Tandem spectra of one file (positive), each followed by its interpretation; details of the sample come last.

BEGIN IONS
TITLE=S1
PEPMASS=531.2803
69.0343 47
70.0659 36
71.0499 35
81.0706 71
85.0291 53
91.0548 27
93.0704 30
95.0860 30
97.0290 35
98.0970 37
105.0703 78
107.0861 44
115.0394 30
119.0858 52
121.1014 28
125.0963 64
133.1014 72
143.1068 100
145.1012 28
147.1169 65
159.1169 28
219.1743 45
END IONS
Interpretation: By mass alone: 159.1169 C12H15+, 147.1169 C11H15+, 145.1012 C11H13+, 143.1068 C8H15O2+, 133.1014 C10H13+, 125.0963 C8H13O+, 121.1014 C9H13+, 119.0858 C9H11+, 115.0394 C5H7O3+, 107.0861 C8H11+, 105.0703 C8H9+, 98.0970 C6H12N+, 97.0290 C5H5O2+, 95.0860 C7H11+, 93.0704 C7H9+, 91.0548 C7H7+, 85.0291 C4H5O2+, 81.0706 C6H9+, 71.0499 C4H7O+. Collision energy 27.5.

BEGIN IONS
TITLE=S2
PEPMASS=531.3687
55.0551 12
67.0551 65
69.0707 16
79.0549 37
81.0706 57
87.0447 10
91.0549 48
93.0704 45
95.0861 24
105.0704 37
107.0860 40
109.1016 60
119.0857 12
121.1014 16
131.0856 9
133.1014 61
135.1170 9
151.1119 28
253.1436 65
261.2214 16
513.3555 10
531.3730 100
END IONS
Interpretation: By mass alone: 151.1119 C10H15O+, 135.1170 C10H15+, 133.1014 C10H13+, 131.0856 C10H11+, 121.1014 C9H13+, 119.0857 C9H11+, 109.1016 C8H13+, 107.0860 C8H11+, 105.0704 C8H9+, 95.0861 C7H11+, 93.0704 C7H9+, 91.0549 C7H7+, 87.0447 C4H7O2+, 81.0706 C6H9+, 79.0549 C6H7+. Collision energy 27.5.

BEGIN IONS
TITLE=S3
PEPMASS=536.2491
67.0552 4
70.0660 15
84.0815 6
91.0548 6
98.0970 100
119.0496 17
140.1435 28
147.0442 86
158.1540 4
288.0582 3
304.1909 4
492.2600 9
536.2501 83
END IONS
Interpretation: Best ion formula, uncertain: C27H38NO10+. Collision energy 27.5.
Fragment ions: 536.2501: precursor; 492.2600: C26H38NO8+ loss of CO2; 304.1909: C18H26NO3+; 158.1540: C9H20NO+; 147.0442: C9H7O2+; 140.1435: C9H18N+; 119.0496: C8H7O+; 98.0970: C6H12N+; 91.0548: C7H7+; 84.0815: C5H10N+; 70.0660: C4H8N+

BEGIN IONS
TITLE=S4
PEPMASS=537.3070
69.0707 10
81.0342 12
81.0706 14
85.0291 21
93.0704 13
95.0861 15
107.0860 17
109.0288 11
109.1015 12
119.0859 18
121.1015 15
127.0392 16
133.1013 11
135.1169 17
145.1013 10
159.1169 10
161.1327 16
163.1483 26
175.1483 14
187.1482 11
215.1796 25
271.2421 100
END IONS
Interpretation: Best ion formula, uncertain: C29H45O9+. Collision energy 27.5.
Fragment ions: 271.2421: C20H31+; 215.1796: C16H23+; 187.1482: C14H19+; 175.1483: C13H19+; 163.1483: C12H19+; 161.1327: C12H17+; 159.1169: C12H15+; 145.1013: C11H13+; 135.1169: C10H15+; 133.1013: C10H13+; 127.0392: C6H7O3+; 121.1015: C9H13+; 119.0859: C9H11+; 109.1015: C8H13+; 109.0288: C6H5O2+; 107.0860: C8H11+; 95.0861: C7H11+; 93.0704: C7H9+; 85.0291: C4H5O2+; 81.0706: C6H9+; 81.0342: C5H5O+; 69.0707: C5H9+

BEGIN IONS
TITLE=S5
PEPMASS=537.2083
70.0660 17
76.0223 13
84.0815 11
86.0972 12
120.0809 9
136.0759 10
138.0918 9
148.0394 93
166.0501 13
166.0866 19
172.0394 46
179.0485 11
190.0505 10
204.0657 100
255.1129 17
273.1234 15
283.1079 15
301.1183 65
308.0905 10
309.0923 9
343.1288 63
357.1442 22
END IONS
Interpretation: Tentative formulas, best first: C25H33N2O11+ (score 0.56, explains 89%); C26H37N2O6S2+ (score 0.18, explains 96%). If C25H33N2O11+: fragments: 343.1288 C18H19N2O5+, 301.1183 C16H17N2O4+, 283.1079 C16H15N2O3+, 273.1234 C15H17N2O3+, 255.1129 C15H15N2O2+, 204.0657 C11H10NO3+, 190.0505 C10H8NO3+, 172.0394 C10H6NO2+, 166.0866 C9H12NO2+, 166.0501 C8H8NO3+, 148.0394 C8H6NO2+, 138.0918 C8H12NO+, 136.0759 C8H10NO+, 120.0809 C8H10N+, 86.0972 C5H12N+, 84.0815 C5H10N+, 70.0660 C4H8N+. Collision energy 27.5.

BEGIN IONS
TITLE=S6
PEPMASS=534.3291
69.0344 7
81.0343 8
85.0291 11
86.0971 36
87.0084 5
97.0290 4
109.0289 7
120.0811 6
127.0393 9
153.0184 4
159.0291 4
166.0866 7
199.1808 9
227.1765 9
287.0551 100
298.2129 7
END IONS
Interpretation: Best ion formula, uncertain: C27H44N5O6+. Collision energy 27.5.
Fragment ions: 298.2129: C15H28N3O3+; 287.0551: C15H11O6+; 227.1765: C12H23N2O2+; 199.1808: C11H23N2O+; 166.0866: C9H12NO2+; 159.0291: C6H7O5+; 127.0393: C6H7O3+; 120.0811: C8H10N+; 109.0289: C6H5O2+; 87.0084: C3H3O3+; 86.0971: C5H12N+; 85.0291: C4H5O2+; 81.0343: C5H5O+; 69.0344: C4H5O+

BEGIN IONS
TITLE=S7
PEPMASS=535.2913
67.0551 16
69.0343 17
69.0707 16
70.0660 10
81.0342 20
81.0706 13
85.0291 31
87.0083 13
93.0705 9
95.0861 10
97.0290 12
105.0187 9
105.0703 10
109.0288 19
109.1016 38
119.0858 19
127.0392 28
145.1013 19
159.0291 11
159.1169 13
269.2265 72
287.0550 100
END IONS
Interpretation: By mass alone: 159.1169 C12H15+, 159.0291 C6H7O5+, 145.1013 C11H13+, 127.0392 C6H7O3+, 119.0858 C9H11+, 109.1016 C8H13+, 109.0288 C6H5O2+, 105.0703 C8H9+, 105.0187 C3H5O4+, 97.0290 C5H5O2+, 95.0861 C7H11+, 93.0705 C7H9+, 87.0083 C3H3O3+, 85.0291 C4H5O2+, 81.0706 C6H9+, 81.0342 C5H5O+. Collision energy 27.5.

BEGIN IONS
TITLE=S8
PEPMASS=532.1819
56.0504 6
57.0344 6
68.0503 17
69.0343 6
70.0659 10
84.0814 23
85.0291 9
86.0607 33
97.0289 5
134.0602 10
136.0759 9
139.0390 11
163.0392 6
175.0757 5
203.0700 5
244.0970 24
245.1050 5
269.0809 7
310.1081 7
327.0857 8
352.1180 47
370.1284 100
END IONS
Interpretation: Best ion formula, uncertain: C26H30NO11+. Collision energy 27.5.
Fragment ions: 352.1180: C20H18NO5+; 310.1081: C18H16NO4+; 269.0809: C16H13O4+; 244.0970: C14H14NO3+; 203.0700: C12H11O3+; 175.0757: C11H11O2+; 163.0392: C9H7O3+; 139.0390: C7H7O3+; 136.0759: C8H10NO+; 134.0602: C8H8NO+; 97.0289: C5H5O2+; 86.0607: C4H8NO+; 85.0291: C4H5O2+; 84.0814: C5H10N+; 70.0659: C4H8N+; 69.0343: C4H5O+; 68.0503: C4H6N+; 57.0344: C3H5O+; 56.0504: C3H6N+

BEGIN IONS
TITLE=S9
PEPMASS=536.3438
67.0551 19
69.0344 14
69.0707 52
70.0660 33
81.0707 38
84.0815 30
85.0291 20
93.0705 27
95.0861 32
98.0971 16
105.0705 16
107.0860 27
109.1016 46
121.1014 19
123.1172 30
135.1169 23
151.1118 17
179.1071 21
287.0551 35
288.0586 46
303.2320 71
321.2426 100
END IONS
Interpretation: By mass alone: 151.1118 C10H15O+, 135.1169 C10H15+, 123.1172 C9H15+, 121.1014 C9H13+, 109.1016 C8H13+, 107.0860 C8H11+, 105.0705 C8H9+, 98.0971 C6H12N+, 95.0861 C7H11+, 93.0705 C7H9+, 85.0291 C4H5O2+, 84.0815 C5H10N+, 81.0707 C6H9+. Collision energy 27.5.

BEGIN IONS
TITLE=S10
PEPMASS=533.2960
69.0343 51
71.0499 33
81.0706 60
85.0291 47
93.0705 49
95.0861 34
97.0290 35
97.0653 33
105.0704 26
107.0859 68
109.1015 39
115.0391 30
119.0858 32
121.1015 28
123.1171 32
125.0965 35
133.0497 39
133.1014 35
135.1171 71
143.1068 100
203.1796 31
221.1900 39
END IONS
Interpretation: By mass alone: 143.1068 C8H15O2+, 135.1171 C10H15+, 133.1014 C10H13+, 125.0965 C8H13O+, 123.1171 C9H15+, 121.1015 C9H13+, 119.0858 C9H11+, 115.0391 C5H7O3+, 109.1015 C8H13+, 107.0859 C8H11+, 105.0704 C8H9+, 97.0653 C6H9O+, 97.0290 C5H5O2+, 95.0861 C7H11+, 93.0705 C7H9+, 85.0291 C4H5O2+, 81.0706 C6H9+, 71.0499 C4H7O+. Collision energy 27.5.

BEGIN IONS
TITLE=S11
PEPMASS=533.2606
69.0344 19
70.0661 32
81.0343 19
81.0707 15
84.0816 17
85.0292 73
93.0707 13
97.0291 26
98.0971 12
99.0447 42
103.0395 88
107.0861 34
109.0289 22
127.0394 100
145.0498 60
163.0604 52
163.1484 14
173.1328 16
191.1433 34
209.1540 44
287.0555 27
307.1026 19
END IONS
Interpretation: By mass alone: 173.1328 C13H17+, 163.1484 C12H19+, 163.0604 C6H11O5+, 127.0394 C6H7O3+, 109.0289 C6H5O2+, 107.0861 C8H11+, 103.0395 C4H7O3+, 99.0447 C5H7O2+, 98.0971 C6H12N+, 97.0291 C5H5O2+, 93.0707 C7H9+, 85.0292 C4H5O2+, 84.0816 C5H10N+, 81.0707 C6H9+, 81.0343 C5H5O+. Collision energy 27.5.

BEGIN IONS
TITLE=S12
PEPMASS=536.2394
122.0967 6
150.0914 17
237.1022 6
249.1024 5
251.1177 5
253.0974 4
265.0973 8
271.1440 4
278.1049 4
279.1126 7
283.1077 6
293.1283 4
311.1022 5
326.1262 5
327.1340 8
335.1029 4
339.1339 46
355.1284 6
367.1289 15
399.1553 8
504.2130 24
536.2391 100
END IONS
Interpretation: Ion C29H34N3O7+, likely [M+H]+ of C29H33N3O7; structure open. Class: Tetrapyrroles and derivatives. Collision energy 27.5.
Fragment ions: 536.2391: precursor; 504.2130: C28H30N3O6+ loss of CH4O; 399.1553: C21H23N2O6+; 367.1289: C20H19N2O5+; 335.1029: C19H15N2O4+; 327.1340: C18H19N2O4+; 326.1262: C18H18N2O4+•; 283.1077: C16H15N2O3+; 265.0973: C16H13N2O2+; 253.0974: C15H13N2O2+; 251.1177: C16H15N2O+; 249.1024: C16H13N2O+; 237.1022: C15H13N2O+; 150.0914: C9H12NO+; 122.0967: C8H12N+

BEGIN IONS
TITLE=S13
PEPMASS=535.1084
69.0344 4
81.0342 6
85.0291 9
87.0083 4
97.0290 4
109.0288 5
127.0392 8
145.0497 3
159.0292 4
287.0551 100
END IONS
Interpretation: [M+H]+ of C24H22O14; probably UNII-Y21Y84KXUM, O=C(O)CC(=O)OCC1OC(Oc2c(-c3ccc(O)cc3)oc3cc(O)cc(O)c3c2=O)C(O)C(O)C1O or a near isomer. Class: Flavonoids. Collision energy 27.5.
Possible structures for C24H22O14 [M+H]+ (probability): UNII-Y21Y84KXUM, O=C(O)CC(=O)OCC1OC(Oc2c(-c3ccc(O)cc3)oc3cc(O)cc(O)c3c2=O)C(O)C(O)C1O (76%); something else (24%)
Fragment ions: 287.0551: C15H11O6+; 127.0392: C6H7O3+; 109.0288: C6H5O2+; 97.0290: C5H5O2+; 85.0291: C4H5O2+; 81.0342: C5H5O+; 69.0344: C4H5O+

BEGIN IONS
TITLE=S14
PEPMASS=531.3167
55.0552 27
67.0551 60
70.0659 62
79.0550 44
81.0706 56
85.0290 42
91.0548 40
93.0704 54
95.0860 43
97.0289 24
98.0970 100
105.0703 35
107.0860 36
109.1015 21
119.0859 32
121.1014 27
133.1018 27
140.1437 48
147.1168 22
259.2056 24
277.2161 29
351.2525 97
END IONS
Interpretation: By mass alone: 147.1168 C11H15+, 140.1437 C9H18N+, 133.1018 C10H13+, 121.1014 C9H13+, 119.0859 C9H11+, 109.1015 C8H13+, 107.0860 C8H11+, 105.0703 C8H9+, 98.0970 C6H12N+, 97.0289 C5H5O2+, 95.0860 C7H11+, 93.0704 C7H9+, 91.0548 C7H7+, 85.0290 C4H5O2+, 81.0706 C6H9+, 79.0550 C6H7+. Collision energy 27.5.

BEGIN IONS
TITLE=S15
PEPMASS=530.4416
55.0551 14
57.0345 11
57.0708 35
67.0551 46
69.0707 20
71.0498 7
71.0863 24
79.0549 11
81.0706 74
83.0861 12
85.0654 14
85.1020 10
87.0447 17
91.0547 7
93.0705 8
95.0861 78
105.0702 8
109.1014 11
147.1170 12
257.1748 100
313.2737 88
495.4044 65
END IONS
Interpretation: Best ion formula, uncertain: C30H60NO6+. Collision energy 27.5.
Fragment ions: 495.4044: C30H55O5+ loss of H2O + NH3; 257.1748: C14H25O4+; 147.1170: C11H15+; 109.1014: C8H13+; 105.0702: C8H9+; 95.0861: C7H11+; 93.0705: C7H9+; 91.0547: C7H7+; 87.0447: C4H7O2+; 85.1020: C6H13+; 85.0654: C5H9O+; 83.0861: C6H11+; 81.0706: C6H9+; 79.0549: C6H7+; 71.0863: C5H11+; 71.0498: C4H7O+; 69.0707: C5H9+; 67.0551: C5H7+; 57.0708: C4H9+; 57.0345: C3H5O+; 55.0551: C4H7+

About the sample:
Species named by the depositors: Sedum alfredii
Acquired on: Q Exactive
Project: Reference metabolome of Sedum alfredii, several tissues, redundant spectra removed
